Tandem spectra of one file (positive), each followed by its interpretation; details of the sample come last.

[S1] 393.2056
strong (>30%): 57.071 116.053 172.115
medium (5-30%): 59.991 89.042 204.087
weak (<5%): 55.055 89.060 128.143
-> C18H37N2OS3+; most likely C18H36N2OS3 as [M+H]+. No structure assigned. (p = 0.89). Elutes at 2569 s.
Peak formulas, by exact mass: 55.055: C4H7+ | 57.071: C4H9+ | 59.991: CH2NS+ | 89.042: C4H9S+ | 116.053: C5H10NS+ | 128.143: C8H18N+ | 172.115: C9H18NS+ | 204.087: C9H18NS2+ (loss of C9H19NOS)
Candidates for C18H36N2OS3 [M+H]+, with the chance of each: 0.16 CCCCN(CCCC)C(=O)SSC(=S)N(CCCC)CCCC (in silico) | 0.03 CCCCN(CCCC)C(=S)S(=O)C(=S)N(CCCC)CCCC (in silico) | 0.81 none of these

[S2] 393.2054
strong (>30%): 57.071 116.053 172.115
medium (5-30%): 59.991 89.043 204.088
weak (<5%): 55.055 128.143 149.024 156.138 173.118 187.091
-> C18H37N2OS3+; most likely C18H36N2OS3 as [M+H]+. No structure assigned. (p = 0.89). Elutes at 2567 s.
Peak formulas, by exact mass: 55.055: C4H7+ | 57.071: C4H9+ | 59.991: CH2NS+ | 89.043: C4H9S+ | 116.053: C5H10NS+ | 128.143: C8H18N+ | 172.115: C9H18NS+ | 204.088: C9H18NS2+ (loss of C9H19NOS)
Candidates for C18H36N2OS3 [M+H]+, with the chance of each: 0.16 CCCCN(CCCC)C(=O)SSC(=S)N(CCCC)CCCC (in silico) | 0.03 CCCCN(CCCC)C(=S)S(=O)C(=S)N(CCCC)CCCC (in silico) | 0.81 none of these

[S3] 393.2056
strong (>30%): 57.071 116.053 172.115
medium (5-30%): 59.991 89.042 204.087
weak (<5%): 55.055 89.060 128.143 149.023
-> C18H37N2OS3+; most likely C18H36N2OS3 as [M+H]+. No structure assigned. (p = 0.89). Elutes at 2570 s.
Peak formulas, by exact mass: 55.055: C4H7+ | 57.071: C4H9+ | 59.991: CH2NS+ | 89.042: C4H9S+ | 116.053: C5H10NS+ | 172.115: C9H18NS+ | 204.087: C9H18NS2+ (loss of C9H19NOS)
Candidates for C18H36N2OS3 [M+H]+, with the chance of each: 0.16 CCCCN(CCCC)C(=O)SSC(=S)N(CCCC)CCCC (in silico) | 0.03 CCCCN(CCCC)C(=S)S(=O)C(=S)N(CCCC)CCCC (in silico) | 0.81 none of these

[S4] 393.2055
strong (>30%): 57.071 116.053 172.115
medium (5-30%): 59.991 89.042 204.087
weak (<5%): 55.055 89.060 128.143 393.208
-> C18H37N2OS3+; most likely C18H36N2OS3 as [M+H]+. No structure assigned. (p = 0.89). Elutes at 2565 s.
Peak formulas, by exact mass: 57.071: C4H9+ | 59.991: CH2NS+ | 89.042: C4H9S+ | 116.053: C5H10NS+ | 172.115: C9H18NS+ | 393.208: C18H37N2OS3+ precursor
Candidates for C18H36N2OS3 [M+H]+, with the chance of each: 0.16 CCCCN(CCCC)C(=O)SSC(=S)N(CCCC)CCCC (in silico) | 0.03 CCCCN(CCCC)C(=S)S(=O)C(=S)N(CCCC)CCCC (in silico) | 0.81 none of these

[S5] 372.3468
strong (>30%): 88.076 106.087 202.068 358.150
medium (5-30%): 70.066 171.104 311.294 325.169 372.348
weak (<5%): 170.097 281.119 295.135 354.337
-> [M+H]+ of C22H45NO3; a weak lead is N,N-bis(2-hydroxyethyl)octadecanamide, CCCCCCCCCCCCCCCCCC(=O)N(CCO)CCO or something close to it. Class: Fatty Acyls. (p = 0.69). Elutes at 2569 s.
Peak formulas, by exact mass: 70.066: C4H8N+ | 88.076: C4H10NO+ | 106.087: C4H12NO2+ | 372.348: C22H46NO3+ precursor
Candidates for C22H45NO3 [M+H]+, with the chance of each: 0.69 N,N-bis(2-hydroxyethyl)octadecanamide, CCCCCCCCCCCCCCCCCC(=O)N(CCO)CCO | 0.31 none of these

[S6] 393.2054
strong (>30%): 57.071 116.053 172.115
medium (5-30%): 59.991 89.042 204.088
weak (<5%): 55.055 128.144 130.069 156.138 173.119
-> C18H37N2OS3+; most likely C18H36N2OS3 as [M+H]+. No structure assigned. (p = 0.89). Elutes at 2565 s.
Peak formulas, by exact mass: 55.055: C4H7+ | 57.071: C4H9+ | 59.991: CH2NS+ | 89.042: C4H9S+ | 116.053: C5H10NS+ | 172.115: C9H18NS+ | 204.088: C9H18NS2+ (loss of C9H19NOS)
Candidates for C18H36N2OS3 [M+H]+, with the chance of each: 0.16 CCCCN(CCCC)C(=O)SSC(=S)N(CCCC)CCCC (in silico) | 0.03 CCCCN(CCCC)C(=S)S(=O)C(=S)N(CCCC)CCCC (in silico) | 0.81 none of these

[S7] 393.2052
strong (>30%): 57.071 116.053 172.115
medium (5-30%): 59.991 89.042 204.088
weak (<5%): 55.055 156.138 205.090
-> C18H37N2OS3+; most likely C18H36N2OS3 as [M+H]+. No structure assigned. (p = 0.89). Elutes at 2563 s.
Peak formulas, by exact mass: 57.071: C4H9+ | 59.991: CH2NS+ | 89.042: C4H9S+ | 116.053: C5H10NS+ | 172.115: C9H18NS+ | 204.088: C9H18NS2+ (loss of C9H19NOS)
Candidates for C18H36N2OS3 [M+H]+, with the chance of each: 0.16 CCCCN(CCCC)C(=O)SSC(=S)N(CCCC)CCCC (in silico) | 0.03 CCCCN(CCCC)C(=S)S(=O)C(=S)N(CCCC)CCCC (in silico) | 0.81 none of these

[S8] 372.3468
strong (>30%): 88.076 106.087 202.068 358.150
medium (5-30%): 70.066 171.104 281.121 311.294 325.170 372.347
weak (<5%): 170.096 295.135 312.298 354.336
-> [M+H]+ of C22H45NO3; a weak lead is N,N-bis(2-hydroxyethyl)octadecanamide, CCCCCCCCCCCCCCCCCC(=O)N(CCO)CCO or something close to it. Class: Fatty Acyls. (p = 0.69). Elutes at 2569 s.
Peak formulas, by exact mass: 70.066: C4H8N+ | 88.076: C4H10NO+ | 106.087: C4H12NO2+ | 372.347: C22H46NO3+ precursor
Candidates for C22H45NO3 [M+H]+, with the chance of each: 0.69 N,N-bis(2-hydroxyethyl)octadecanamide, CCCCCCCCCCCCCCCCCC(=O)N(CCO)CCO | 0.31 none of these

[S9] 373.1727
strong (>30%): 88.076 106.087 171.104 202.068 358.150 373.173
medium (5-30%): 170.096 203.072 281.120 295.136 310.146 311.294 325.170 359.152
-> [M+H]+ of C24H24N2S; best candidate, uncertain: CN(C)c1ccc(Sc2ccc(N(C)C)c3ccccc23)c2ccccc12. Elutes at 2566 s.

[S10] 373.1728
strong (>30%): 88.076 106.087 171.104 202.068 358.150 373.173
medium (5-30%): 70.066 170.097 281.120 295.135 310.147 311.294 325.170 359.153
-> [M+H]+ of C24H24N2S; best candidate, uncertain: CN(C)c1ccc(Sc2ccc(N(C)C)c3ccccc23)c2ccccc12. Elutes at 2569 s.

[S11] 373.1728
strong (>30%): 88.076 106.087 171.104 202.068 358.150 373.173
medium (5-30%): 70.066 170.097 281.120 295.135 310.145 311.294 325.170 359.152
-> [M+H]+ of C24H24N2S; best candidate, uncertain: CN(C)c1ccc(Sc2ccc(N(C)C)c3ccccc23)c2ccccc12. Elutes at 2569 s.

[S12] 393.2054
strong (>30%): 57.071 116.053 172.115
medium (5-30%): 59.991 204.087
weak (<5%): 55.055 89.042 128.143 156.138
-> C18H37N2OS3+; most likely C18H36N2OS3 as [M+H]+. No structure assigned. (p = 0.89). Elutes at 2568 s.
Peak formulas, by exact mass: 57.071: C4H9+ | 59.991: CH2NS+ | 116.053: C5H10NS+ | 172.115: C9H18NS+
Candidates for C18H36N2OS3 [M+H]+, with the chance of each: 0.16 CCCCN(CCCC)C(=O)SSC(=S)N(CCCC)CCCC (in silico) | 0.03 CCCCN(CCCC)C(=S)S(=O)C(=S)N(CCCC)CCCC (in silico) | 0.81 none of these

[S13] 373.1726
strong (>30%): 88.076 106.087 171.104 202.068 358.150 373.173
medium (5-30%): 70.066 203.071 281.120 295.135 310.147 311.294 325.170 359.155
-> [M+H]+ of C24H24N2S; best candidate, uncertain: CN(C)c1ccc(Sc2ccc(N(C)C)c3ccccc23)c2ccccc12. Elutes at 2568 s.

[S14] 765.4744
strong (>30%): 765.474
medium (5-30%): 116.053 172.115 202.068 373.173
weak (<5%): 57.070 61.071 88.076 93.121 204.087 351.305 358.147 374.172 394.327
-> Small ions: 88.076 C4H10NO+, 57.070 C4H9+. Elutes at 2566 s.

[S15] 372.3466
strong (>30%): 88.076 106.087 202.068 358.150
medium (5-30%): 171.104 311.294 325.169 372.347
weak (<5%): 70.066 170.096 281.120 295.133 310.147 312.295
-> [M+H]+ of C22H45NO3; a weak lead is N,N-bis(2-hydroxyethyl)octadecanamide, CCCCCCCCCCCCCCCCCC(=O)N(CCO)CCO or something close to it. (p = 0.69). Elutes at 2568 s.
Peak formulas, by exact mass: 88.076: C4H10NO+ | 106.087: C4H12NO2+ | 311.294: C20H39O2+ (loss of C2H7NO) | 372.347: C22H46NO3+ precursor
Candidates for C22H45NO3 [M+H]+, with the chance of each: 0.69 N,N-bis(2-hydroxyethyl)octadecanamide, CCCCCCCCCCCCCCCCCC(=O)N(CCO)CCO | 0.31 none of these

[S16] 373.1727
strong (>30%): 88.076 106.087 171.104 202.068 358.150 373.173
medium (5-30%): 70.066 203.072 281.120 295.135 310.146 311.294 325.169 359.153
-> [M+H]+ of C24H24N2S; best candidate, uncertain: CN(C)c1ccc(Sc2ccc(N(C)C)c3ccccc23)c2ccccc12. Elutes at 2570 s.

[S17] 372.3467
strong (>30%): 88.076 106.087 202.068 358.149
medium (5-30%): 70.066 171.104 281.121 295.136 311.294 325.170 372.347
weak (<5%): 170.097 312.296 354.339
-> [M+H]+ of C22H45NO3; a weak lead is N,N-bis(2-hydroxyethyl)octadecanamide, CCCCCCCCCCCCCCCCCC(=O)N(CCO)CCO or something close to it. Class: Fatty Acyls. (p = 0.69). Elutes at 2564 s.
Peak formulas, by exact mass: 70.066: C4H8N+ | 88.076: C4H10NO+ | 106.087: C4H12NO2+ | 372.347: C22H46NO3+ precursor
Candidates for C22H45NO3 [M+H]+, with the chance of each: 0.69 N,N-bis(2-hydroxyethyl)octadecanamide, CCCCCCCCCCCCCCCCCC(=O)N(CCO)CCO | 0.31 none of these

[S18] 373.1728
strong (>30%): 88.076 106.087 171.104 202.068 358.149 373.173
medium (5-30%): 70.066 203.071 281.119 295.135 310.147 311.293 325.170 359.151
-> [M+H]+ of C24H24N2S; best candidate, uncertain: CN(C)c1ccc(Sc2ccc(N(C)C)c3ccccc23)c2ccccc12. Elutes at 2565 s.

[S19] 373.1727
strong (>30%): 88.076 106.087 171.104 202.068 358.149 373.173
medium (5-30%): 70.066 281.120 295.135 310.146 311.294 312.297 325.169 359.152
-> [M+H]+ of C24H24N2S; best candidate, uncertain: CN(C)c1ccc(Sc2ccc(N(C)C)c3ccccc23)c2ccccc12. Elutes at 2565 s.

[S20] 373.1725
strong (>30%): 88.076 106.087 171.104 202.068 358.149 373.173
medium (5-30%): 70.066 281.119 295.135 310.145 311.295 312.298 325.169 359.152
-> Small ions: 106.087 C4H12NO2+, 88.076 C4H10NO+, 70.066 C4H8N+. Elutes at 2563 s.

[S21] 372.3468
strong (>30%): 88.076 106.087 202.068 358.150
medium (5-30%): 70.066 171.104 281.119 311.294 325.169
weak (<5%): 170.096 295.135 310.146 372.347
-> [M+H]+ of C22H45NO3; a weak lead is N,N-bis(2-hydroxyethyl)octadecanamide, CCCCCCCCCCCCCCCCCC(=O)N(CCO)CCO or something close to it. (p = 0.69). Elutes at 2565 s.
Peak formulas, by exact mass: 70.066: C4H8N+ | 88.076: C4H10NO+ | 106.087: C4H12NO2+ | 372.347: C22H46NO3+ precursor
Candidates for C22H45NO3 [M+H]+, with the chance of each: 0.69 N,N-bis(2-hydroxyethyl)octadecanamide, CCCCCCCCCCCCCCCCCC(=O)N(CCO)CCO | 0.31 none of these

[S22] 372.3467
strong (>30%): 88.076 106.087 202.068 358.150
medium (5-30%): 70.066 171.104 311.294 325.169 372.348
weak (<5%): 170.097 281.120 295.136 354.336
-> [M+H]+ of C22H45NO3; a weak lead is N,N-bis(2-hydroxyethyl)octadecanamide, CCCCCCCCCCCCCCCCCC(=O)N(CCO)CCO or something close to it. Class: Fatty Acyls. (p = 0.69). Elutes at 2567 s.
Peak formulas, by exact mass: 70.066: C4H8N+ | 88.076: C4H10NO+ | 106.087: C4H12NO2+ | 372.348: C22H46NO3+ precursor
Candidates for C22H45NO3 [M+H]+, with the chance of each: 0.69 N,N-bis(2-hydroxyethyl)octadecanamide, CCCCCCCCCCCCCCCCCC(=O)N(CCO)CCO | 0.31 none of these

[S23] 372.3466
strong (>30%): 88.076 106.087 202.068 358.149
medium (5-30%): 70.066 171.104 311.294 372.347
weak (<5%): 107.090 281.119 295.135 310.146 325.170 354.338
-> [M+H]+ of C22H45NO3; a weak lead is N,N-bis(2-hydroxyethyl)octadecanamide, CCCCCCCCCCCCCCCCCC(=O)N(CCO)CCO or something close to it. (p = 0.69). Elutes at 2563 s.
Peak formulas, by exact mass: 70.066: C4H8N+ | 88.076: C4H10NO+ | 106.087: C4H12NO2+ | 311.294: C20H39O2+ (loss of C2H7NO) | 372.347: C22H46NO3+ precursor
Candidates for C22H45NO3 [M+H]+, with the chance of each: 0.69 N,N-bis(2-hydroxyethyl)octadecanamide, CCCCCCCCCCCCCCCCCC(=O)N(CCO)CCO | 0.31 none of these

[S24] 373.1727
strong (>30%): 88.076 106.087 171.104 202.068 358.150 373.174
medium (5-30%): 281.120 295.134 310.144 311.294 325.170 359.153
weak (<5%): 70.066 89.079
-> [M+H]+ of C24H24N2S; best candidate, uncertain: CN(C)c1ccc(Sc2ccc(N(C)C)c3ccccc23)c2ccccc12. (p = 0.63). Elutes at 2564 s.
Peak formulas, by exact mass: 202.068: C12H12NS+ (loss of C12H13N) | 325.170: C23H21N2+ (loss of CH4S) | 358.150: C23H22N2S+• | 373.174: C24H25N2S+ precursor
Candidates for C24H24N2S [M+H]+, with the chance of each: 0.63 CN(C)c1ccc(Sc2ccc(N(C)C)c3ccccc23)c2ccccc12 | 0.37 none of these

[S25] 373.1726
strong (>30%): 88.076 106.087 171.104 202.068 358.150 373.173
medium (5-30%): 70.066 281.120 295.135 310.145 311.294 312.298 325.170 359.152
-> [M+H]+ of C24H24N2S; best candidate, uncertain: CN(C)c1ccc(Sc2ccc(N(C)C)c3ccccc23)c2ccccc12. Elutes at 2567 s.

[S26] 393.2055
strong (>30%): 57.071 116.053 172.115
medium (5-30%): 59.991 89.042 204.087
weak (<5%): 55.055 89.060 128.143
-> C18H37N2OS3+; most likely C18H36N2OS3 as [M+H]+. No structure assigned. (p = 0.89). Elutes at 2566 s.
Peak formulas, by exact mass: 55.055: C4H7+ | 57.071: C4H9+ | 59.991: CH2NS+ | 89.042: C4H9S+ | 116.053: C5H10NS+ | 172.115: C9H18NS+ | 204.087: C9H18NS2+ (loss of C9H19NOS)
Candidates for C18H36N2OS3 [M+H]+, with the chance of each: 0.16 CCCCN(CCCC)C(=O)SSC(=S)N(CCCC)CCCC (in silico) | 0.03 CCCCN(CCCC)C(=S)S(=O)C(=S)N(CCCC)CCCC (in silico) | 0.81 none of these

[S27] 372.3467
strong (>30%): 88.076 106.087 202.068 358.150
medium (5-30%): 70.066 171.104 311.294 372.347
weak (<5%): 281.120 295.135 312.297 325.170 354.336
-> [M+H]+ of C22H45NO3; a weak lead is N,N-bis(2-hydroxyethyl)octadecanamide, CCCCCCCCCCCCCCCCCC(=O)N(CCO)CCO or something close to it. (p = 0.69). Elutes at 2565 s.
Peak formulas, by exact mass: 70.066: C4H8N+ | 88.076: C4H10NO+ | 106.087: C4H12NO2+ | 372.347: C22H46NO3+ precursor
Candidates for C22H45NO3 [M+H]+, with the chance of each: 0.69 N,N-bis(2-hydroxyethyl)octadecanamide, CCCCCCCCCCCCCCCCCC(=O)N(CCO)CCO | 0.31 none of these

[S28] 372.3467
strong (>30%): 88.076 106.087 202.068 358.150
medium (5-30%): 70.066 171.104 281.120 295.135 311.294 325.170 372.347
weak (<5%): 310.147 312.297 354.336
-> [M+H]+ of C22H45NO3; a weak lead is N,N-bis(2-hydroxyethyl)octadecanamide, CCCCCCCCCCCCCCCCCC(=O)N(CCO)CCO or something close to it. (p = 0.69). Elutes at 2566 s.
Peak formulas, by exact mass: 70.066: C4H8N+ | 88.076: C4H10NO+ | 106.087: C4H12NO2+ | 372.347: C22H46NO3+ precursor
Candidates for C22H45NO3 [M+H]+, with the chance of each: 0.69 N,N-bis(2-hydroxyethyl)octadecanamide, CCCCCCCCCCCCCCCCCC(=O)N(CCO)CCO | 0.31 none of these

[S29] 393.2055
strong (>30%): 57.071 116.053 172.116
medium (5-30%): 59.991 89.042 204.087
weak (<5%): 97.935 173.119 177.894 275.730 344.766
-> C18H37N2OS3+; most likely C18H36N2OS3 as [M+H]+. No structure assigned. (p = 0.89). Elutes at 2564 s.
Peak formulas, by exact mass: 57.071: C4H9+ | 59.991: CH2NS+ | 89.042: C4H9S+ | 116.053: C5H10NS+ | 172.116: C9H18NS+
Candidates for C18H36N2OS3 [M+H]+, with the chance of each: 0.16 CCCCN(CCCC)C(=O)SSC(=S)N(CCCC)CCCC (in silico) | 0.03 CCCCN(CCCC)C(=S)S(=O)C(=S)N(CCCC)CCCC (in silico) | 0.81 none of these

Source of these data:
Source given for the study: environmental samples
Sample: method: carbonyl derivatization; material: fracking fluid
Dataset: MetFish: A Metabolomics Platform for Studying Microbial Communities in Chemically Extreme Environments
